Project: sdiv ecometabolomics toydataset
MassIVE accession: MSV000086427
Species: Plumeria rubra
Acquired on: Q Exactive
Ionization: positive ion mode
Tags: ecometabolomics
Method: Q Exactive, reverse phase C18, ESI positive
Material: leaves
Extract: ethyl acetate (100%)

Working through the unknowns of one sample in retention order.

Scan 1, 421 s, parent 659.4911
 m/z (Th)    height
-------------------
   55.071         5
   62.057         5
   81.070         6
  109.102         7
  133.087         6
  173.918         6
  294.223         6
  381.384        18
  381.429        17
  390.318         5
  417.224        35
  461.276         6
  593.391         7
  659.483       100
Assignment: Small ions: 133.087 C6H13O3+, 109.102 C8H13+, 81.070 C6H9+. Formula: undetermined. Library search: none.

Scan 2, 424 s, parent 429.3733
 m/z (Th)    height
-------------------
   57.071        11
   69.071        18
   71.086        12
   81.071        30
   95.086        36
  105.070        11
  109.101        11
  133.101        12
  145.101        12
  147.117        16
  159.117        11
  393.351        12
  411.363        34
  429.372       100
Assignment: [M+H]+ of C29H48O2; a weak lead is CCC(CCC(C)C1CCC2C3C(=O)C=C4CC(O)CCC4(C)C3CCC12C)C(C)C or something close to it.
Annotated peaks: m/z 57.071 C4H9+; m/z 69.071 C5H9+; m/z 71.086 C5H11+; m/z 81.071 C6H9+; m/z 95.086 C7H11+; m/z 105.070 C8H9+; m/z 109.101 C8H13+; m/z 133.101 C10H13+; m/z 145.101 C11H13+; m/z 147.117 C11H15+; m/z 159.117 C12H15+; m/z 393.351 C29H45+ (2 H2O lost); m/z 411.363 C29H47O+ (H2O lost); m/z 429.372 C29H49O2+ precursor
Structure candidates for C29H48O2 [M+H]+, most likely first: CCC(CCC(C)C1CCC2C3C(=O)C=C4CC(O)CCC4(C)C3CCC12C)C(C)C 46%; Stigmastane-3,6-dione, CCC(CCC(C)C1CCC2C3CC(=O)C4CC(=O)CCC4(C)C3CCC12C)C(C)C 8%; CCC(CCC(C)C1CCC2C3C(C=O)=C4CC(O)CCC4(C)C3CCC12C)C(C)C 4%; CCC(CCC(C)C1CCC2C3C(=O)C(=O)C4CCCCC4(C)C3CCC12C)C(C)C 3%; none of these 39%

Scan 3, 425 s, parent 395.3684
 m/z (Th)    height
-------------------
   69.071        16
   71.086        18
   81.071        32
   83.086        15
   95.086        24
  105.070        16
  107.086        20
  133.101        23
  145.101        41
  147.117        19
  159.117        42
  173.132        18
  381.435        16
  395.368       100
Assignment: Likely formula C29H50O2 ([M+H-2H2O]+, ion C29H47+). Class: Steroids and steroid derivatives.
Annotated peaks: m/z 69.071 C5H9+; m/z 71.086 C5H11+; m/z 81.071 C6H9+; m/z 83.086 C6H11+; m/z 95.086 C7H11+; m/z 105.070 C8H9+; m/z 107.086 C8H11+; m/z 133.101 C10H13+; m/z 145.101 C11H13+; m/z 147.117 C11H15+; m/z 159.117 C12H15+; m/z 173.132 C13H17+; m/z 395.368 C29H47+ precursor

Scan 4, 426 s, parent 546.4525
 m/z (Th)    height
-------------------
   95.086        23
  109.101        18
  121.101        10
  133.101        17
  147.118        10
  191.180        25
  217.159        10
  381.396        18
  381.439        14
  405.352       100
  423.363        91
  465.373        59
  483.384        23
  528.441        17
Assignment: Likely formula C34H56O4 ([M+NH4]+, ion C34H60NO4+).
Annotated peaks: m/z 95.086 C7H11+; m/z 109.101 C8H13+; m/z 121.101 C9H13+; m/z 133.101 C10H13+; m/z 147.118 C11H15+; m/z 191.180 C14H23+; m/z 217.159 C15H21O+; m/z 465.373 C32H49O2+ (C2H11NO2 lost); m/z 483.384 C32H51O3+ (C2H9NO lost); m/z 528.441 C34H58NO3+ (H2O lost)

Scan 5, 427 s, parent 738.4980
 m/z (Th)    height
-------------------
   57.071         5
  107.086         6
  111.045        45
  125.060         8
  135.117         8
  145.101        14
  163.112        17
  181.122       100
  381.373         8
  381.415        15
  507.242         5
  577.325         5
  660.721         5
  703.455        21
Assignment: Small ions: 145.101 C11H13+, 135.117 C10H15+, 111.045 C6H7O2+, 107.086 C8H11+. Formula candidates: C37H72NO13+ (75% of fragment height). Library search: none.

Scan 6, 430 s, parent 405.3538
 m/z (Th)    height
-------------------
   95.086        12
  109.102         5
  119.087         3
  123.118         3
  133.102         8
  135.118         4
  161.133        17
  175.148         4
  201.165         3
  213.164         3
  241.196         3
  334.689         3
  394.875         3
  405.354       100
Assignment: Best ion formula, uncertain: C30H45+. This scan alone may not settle the call.
Annotated peaks: m/z 95.086 C7H11+; m/z 109.102 C8H13+; m/z 119.087 C9H11+; m/z 133.102 C10H13+; m/z 135.118 C10H15+; m/z 161.133 C12H17+; m/z 175.148 C13H19+; m/z 201.165 C15H21+; m/z 213.164 C16H21+; m/z 241.196 C18H25+; m/z 405.354 C30H45+ precursor

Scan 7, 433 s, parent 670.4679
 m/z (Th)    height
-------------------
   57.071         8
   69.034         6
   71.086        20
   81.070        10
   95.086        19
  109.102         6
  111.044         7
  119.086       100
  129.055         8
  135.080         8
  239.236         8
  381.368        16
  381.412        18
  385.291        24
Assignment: Likely formula C40H60O7 ([M+NH4]+, ion C40H64NO7+).
Annotated peaks: m/z 57.071 C4H9+; m/z 69.034 C4H5O+; m/z 71.086 C5H11+; m/z 81.070 C6H9+; m/z 95.086 C7H11+; m/z 109.102 C8H13+; m/z 111.044 C6H7O2+; m/z 119.086 C9H11+; m/z 129.055 C6H9O3+; m/z 135.080 C9H11O+

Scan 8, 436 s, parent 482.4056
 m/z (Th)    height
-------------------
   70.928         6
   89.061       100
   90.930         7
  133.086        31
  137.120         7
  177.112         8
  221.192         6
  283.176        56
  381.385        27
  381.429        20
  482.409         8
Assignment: Likely formula C25H52O7 ([M+NH4]+, ion C25H56NO7+).
Annotated peaks: m/z 221.192 C15H25O+; m/z 283.176 C12H27O7+; m/z 482.409 C25H56NO7+ precursor
Structure candidates for C25H52O7 [M+NH4]+, most likely first: CCCCCCCCCCCCCOCCOCCOCCOCCOCCOCCO 28%; CCCCCCCCCCCC(C)OCCOCCOCCOCCOCCOCCO (in silico) 6%; none of these 66%

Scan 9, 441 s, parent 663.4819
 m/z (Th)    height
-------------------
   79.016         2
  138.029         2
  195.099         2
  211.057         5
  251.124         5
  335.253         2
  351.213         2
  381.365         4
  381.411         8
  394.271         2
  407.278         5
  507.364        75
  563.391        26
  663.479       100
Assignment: Best ion formula, uncertain: C37H68NaO8+. This ion alone may not settle the call.
Annotated peaks: m/z 211.057 C8H12NaO5+; m/z 381.411 C26H53O+; m/z 507.364 C28H52NaO6+; m/z 563.391 C31H56NaO7+; m/z 663.479 C37H68NaO8+ precursor

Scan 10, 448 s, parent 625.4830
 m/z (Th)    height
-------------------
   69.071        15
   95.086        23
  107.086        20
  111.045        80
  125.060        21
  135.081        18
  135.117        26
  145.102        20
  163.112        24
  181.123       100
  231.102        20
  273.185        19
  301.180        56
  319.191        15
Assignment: Best ion formula, uncertain: C40H65O5+. This scan alone may not settle the call.
Annotated peaks: m/z 69.071 C5H9+; m/z 95.086 C7H11+; m/z 107.086 C8H11+; m/z 111.045 C6H7O2+; m/z 125.060 C7H9O2+; m/z 135.081 C9H11O+; m/z 135.117 C10H15+; m/z 145.102 C11H13+; m/z 163.112 C11H15O+; m/z 181.123 C11H17O2+; m/z 231.102 C14H15O3+; m/z 273.185 C18H25O2+; m/z 301.180 C19H25O3+; m/z 319.191 C19H27O4+

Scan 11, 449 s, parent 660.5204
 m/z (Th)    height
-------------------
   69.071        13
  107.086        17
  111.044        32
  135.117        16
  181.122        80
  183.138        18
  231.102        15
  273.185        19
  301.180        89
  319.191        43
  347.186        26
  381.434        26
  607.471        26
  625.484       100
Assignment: Best ion formula, uncertain: C40H70NO6+.
Annotated peaks: m/z 69.071 C5H9+; m/z 107.086 C8H11+; m/z 111.044 C6H7O2+; m/z 135.117 C10H15+; m/z 181.122 C11H17O2+; m/z 183.138 C11H19O2+; m/z 231.102 C14H15O3+; m/z 273.185 C18H25O2+; m/z 301.180 C19H25O3+; m/z 319.191 C19H27O4+; m/z 347.186 C20H27O5+; m/z 607.471 C40H63O4+ (2 H2O + NH3 lost); m/z 625.484 C40H65O5+ (H2O + NH3 lost)

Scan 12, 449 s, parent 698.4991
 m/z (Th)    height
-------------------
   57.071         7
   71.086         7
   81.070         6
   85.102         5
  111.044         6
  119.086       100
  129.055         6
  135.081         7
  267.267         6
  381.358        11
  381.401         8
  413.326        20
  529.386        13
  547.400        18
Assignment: Best ion formula, uncertain: C42H68NO7+.
Annotated peaks: m/z 57.071 C4H9+; m/z 71.086 C5H11+; m/z 81.070 C6H9+; m/z 85.102 C6H13+; m/z 111.044 C6H7O2+; m/z 119.086 C9H11+; m/z 129.055 C6H9O3+; m/z 135.081 C9H11O+; m/z 413.326 C24H45O5+; m/z 547.400 C33H55O6+
Structure candidates for C42H64O7 [M+NH4]+, most likely first: CCCCCCCCCCCCCCCCCC(=O)OCC(O)C1OC(c2ccc(C)c(C)c2)OC2COC(c3ccc(C)c(C)c3)OC21 33%; none of these 67%

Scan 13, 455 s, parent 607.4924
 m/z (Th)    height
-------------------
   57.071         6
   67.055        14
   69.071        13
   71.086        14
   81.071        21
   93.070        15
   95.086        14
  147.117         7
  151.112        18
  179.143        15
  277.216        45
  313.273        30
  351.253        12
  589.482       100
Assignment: Best ion formula, uncertain: C37H67O6+.
Annotated peaks: m/z 57.071 C4H9+; m/z 67.055 C5H7+; m/z 69.071 C5H9+; m/z 71.086 C5H11+; m/z 81.071 C6H9+; m/z 93.070 C7H9+; m/z 95.086 C7H11+; m/z 147.117 C11H15+; m/z 151.112 C10H15O+; m/z 179.143 C12H19O+; m/z 277.216 C18H29O2+; m/z 313.273 C19H37O3+; m/z 351.253 C21H35O4+; m/z 589.482 C37H65O5+ (H2O lost)

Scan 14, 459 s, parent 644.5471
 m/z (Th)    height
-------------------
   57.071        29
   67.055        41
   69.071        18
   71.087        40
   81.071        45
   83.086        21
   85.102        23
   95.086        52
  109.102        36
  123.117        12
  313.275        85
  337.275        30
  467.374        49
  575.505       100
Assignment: Ion formula C37H74NO7+; adduct and structure open.
Annotated peaks: m/z 67.055 C5H7+; m/z 69.071 C5H9+; m/z 71.087 C5H11+; m/z 81.071 C6H9+; m/z 83.086 C6H11+; m/z 85.102 C6H13+; m/z 95.086 C7H11+; m/z 109.102 C8H13+; m/z 123.117 C9H15+; m/z 313.275 C19H37O3+; m/z 337.275 C21H37O3+

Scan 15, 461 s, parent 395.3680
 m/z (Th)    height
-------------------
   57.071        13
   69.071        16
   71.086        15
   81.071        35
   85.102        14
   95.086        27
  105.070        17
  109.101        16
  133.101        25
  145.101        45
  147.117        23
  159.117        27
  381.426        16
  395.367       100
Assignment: Likely formula C29H50O2 ([M+H-2H2O]+, ion C29H47+). Class: Steroids and steroid derivatives.
Annotated peaks: m/z 57.071 C4H9+; m/z 69.071 C5H9+; m/z 71.086 C5H11+; m/z 81.071 C6H9+; m/z 85.102 C6H13+; m/z 95.086 C7H11+; m/z 105.070 C8H9+; m/z 109.101 C8H13+; m/z 133.101 C10H13+; m/z 145.101 C11H13+; m/z 147.117 C11H15+; m/z 159.117 C12H15+; m/z 395.367 C29H47+ precursor

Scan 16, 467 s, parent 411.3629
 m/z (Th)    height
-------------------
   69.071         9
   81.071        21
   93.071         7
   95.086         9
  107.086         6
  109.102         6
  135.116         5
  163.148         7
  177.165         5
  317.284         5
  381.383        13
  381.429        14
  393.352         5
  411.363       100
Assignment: Best ion formula, uncertain: C29H47O+.
Annotated peaks: m/z 69.071 C5H9+; m/z 81.071 C6H9+; m/z 93.071 C7H9+; m/z 95.086 C7H11+; m/z 107.086 C8H11+; m/z 109.102 C8H13+; m/z 135.116 C10H15+; m/z 163.148 C12H19+; m/z 177.165 C13H21+; m/z 317.284 C22H37O+ (C7H10 lost); m/z 393.352 C29H45+ (H2O lost); m/z 411.363 C29H47O+ precursor
Structure candidates for C29H46O [M+H]+, most likely first: 4alpha-methyl-5alpha-ergosta-8,14,24(28)-trien-3beta-ol, C=C(CCC(C)C1CC=C2C3=C(CCC21C)C1(C)CCC(O)C(C)C1CC3)C(C)C 13%; CCC(C=CC(C)C1CCC2C3CC(=O)C45CC4CCC5(C)C3CCC12C)C(C)C 9%; CC1=C(C(C)C)C1CC(C)C1CCC2C3CC=C4CC(O)CCC4(C)C3CCC12C 5%; none of these 73%

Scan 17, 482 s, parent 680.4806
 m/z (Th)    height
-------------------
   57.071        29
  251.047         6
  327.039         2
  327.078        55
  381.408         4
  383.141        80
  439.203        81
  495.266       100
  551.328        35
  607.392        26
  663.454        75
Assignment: Likely Tris(2,4-di-tert-butylphenyl)phosphate, CC(C)(C)c1ccc(OP(=O)(Oc2ccc(C(C)(C)C)cc2C(C)(C)C)Oc2ccc(C(C)(C)C)cc2C(C)(C)C)c(C(C)(C)C)c1 (C42H63O4P, [M+NH4]+). Class: Organic phosphoric acids and derivatives.
Annotated peaks: m/z 57.071 C4H9+ (*C(C)(C)C); m/z 251.047 C12H12O4P+; m/z 327.078 C18H16O4P+; m/z 381.408 C26H53O+; m/z 383.141 C22H24O4P+; m/z 439.203 C26H32O4P+; m/z 495.266 C30H40O4P+; m/z 551.328 C34H48O4P+; m/z 607.392 C38H56O4P+ (C4H11N lost); m/z 663.454 C42H64O4P+ (NH3 lost)
Structure candidates for C42H63O4P [M+NH4]+, most likely first: Tris(2,4-di-tert-butylphenyl)phosphate, CC(C)(C)c1ccc(OP(=O)(Oc2ccc(C(C)(C)C)cc2C(C)(C)C)Oc2ccc(C(C)(C)C)cc2C(C)(C)C)c(C(C)(C)C)c1 72%; none of these 28%

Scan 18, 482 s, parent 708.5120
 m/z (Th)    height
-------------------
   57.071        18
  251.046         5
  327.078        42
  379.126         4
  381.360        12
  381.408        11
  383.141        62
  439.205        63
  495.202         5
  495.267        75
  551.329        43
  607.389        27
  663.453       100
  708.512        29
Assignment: Precursor loses C2H7N to 663.453. Small ions: 57.071 C4H9+. Formula: undetermined. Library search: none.

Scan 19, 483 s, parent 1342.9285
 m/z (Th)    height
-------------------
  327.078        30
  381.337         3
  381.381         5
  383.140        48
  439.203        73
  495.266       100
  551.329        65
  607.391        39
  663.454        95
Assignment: [2M+NH4]+ of C42H63O4P; best candidate, uncertain: Tris(2,4-di-tert-butylphenyl)phosphate, CC(C)(C)c1ccc(OP(=O)(Oc2ccc(C(C)(C)C)cc2C(C)(C)C)Oc2ccc(C(C)(C)C)cc2C(C)(C)C)c(C(C)(C)C)c1. Class: Organic phosphoric acids and derivatives. This ion alone may not settle the call.

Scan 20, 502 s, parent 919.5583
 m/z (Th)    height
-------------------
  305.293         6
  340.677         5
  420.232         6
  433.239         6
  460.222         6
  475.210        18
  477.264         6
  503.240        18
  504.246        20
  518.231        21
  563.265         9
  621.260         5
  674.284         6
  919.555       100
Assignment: Likely formula C55H74N4O8 ([M+H]+, ion C55H75N4O8+). This scan alone may not settle the call.
Annotated peaks: m/z 305.293 C15H37N4O2+; m/z 420.232 C30H30NO+; m/z 504.246 C36H30N3+; m/z 621.260 C37H37N2O7+; m/z 919.555 C55H75N4O8+ precursor

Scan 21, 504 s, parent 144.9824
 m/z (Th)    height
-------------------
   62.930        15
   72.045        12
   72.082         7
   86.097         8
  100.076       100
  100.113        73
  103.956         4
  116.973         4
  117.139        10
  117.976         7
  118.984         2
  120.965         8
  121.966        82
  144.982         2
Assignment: Likely inorganic or metal-containing ion. This scan alone may not settle the call.

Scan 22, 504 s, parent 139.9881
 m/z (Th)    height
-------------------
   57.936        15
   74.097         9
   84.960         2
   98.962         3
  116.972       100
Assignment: Likely inorganic or metal-containing ion.

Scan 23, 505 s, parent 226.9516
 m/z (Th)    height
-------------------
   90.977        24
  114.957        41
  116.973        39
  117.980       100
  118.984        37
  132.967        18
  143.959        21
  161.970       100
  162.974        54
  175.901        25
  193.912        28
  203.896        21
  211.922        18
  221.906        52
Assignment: Likely inorganic or metal-containing ion.

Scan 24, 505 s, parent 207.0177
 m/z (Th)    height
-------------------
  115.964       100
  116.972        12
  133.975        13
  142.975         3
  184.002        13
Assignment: Likely inorganic or metal-containing ion.

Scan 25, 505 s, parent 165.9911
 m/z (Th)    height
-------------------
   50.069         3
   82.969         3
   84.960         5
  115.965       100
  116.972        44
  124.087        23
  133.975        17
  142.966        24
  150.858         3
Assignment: Likely inorganic or metal-containing ion.

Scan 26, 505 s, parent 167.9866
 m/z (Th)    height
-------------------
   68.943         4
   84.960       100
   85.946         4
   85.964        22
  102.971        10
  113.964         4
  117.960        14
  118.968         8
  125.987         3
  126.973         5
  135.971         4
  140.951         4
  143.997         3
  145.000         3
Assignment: Likely inorganic or metal-containing ion.

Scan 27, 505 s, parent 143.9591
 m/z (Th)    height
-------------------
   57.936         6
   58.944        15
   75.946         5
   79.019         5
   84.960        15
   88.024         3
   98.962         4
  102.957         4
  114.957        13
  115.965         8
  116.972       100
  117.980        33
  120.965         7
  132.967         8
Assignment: Likely inorganic or metal-containing ion.

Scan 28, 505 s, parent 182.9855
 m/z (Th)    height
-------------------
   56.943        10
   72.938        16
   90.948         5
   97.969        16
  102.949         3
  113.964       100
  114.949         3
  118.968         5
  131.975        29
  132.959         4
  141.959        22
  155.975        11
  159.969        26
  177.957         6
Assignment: Likely inorganic or metal-containing ion.

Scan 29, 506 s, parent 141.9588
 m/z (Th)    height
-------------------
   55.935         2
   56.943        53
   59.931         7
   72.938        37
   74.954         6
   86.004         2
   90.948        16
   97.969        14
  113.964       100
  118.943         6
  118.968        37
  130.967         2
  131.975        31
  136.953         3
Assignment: Likely inorganic or metal-containing ion.
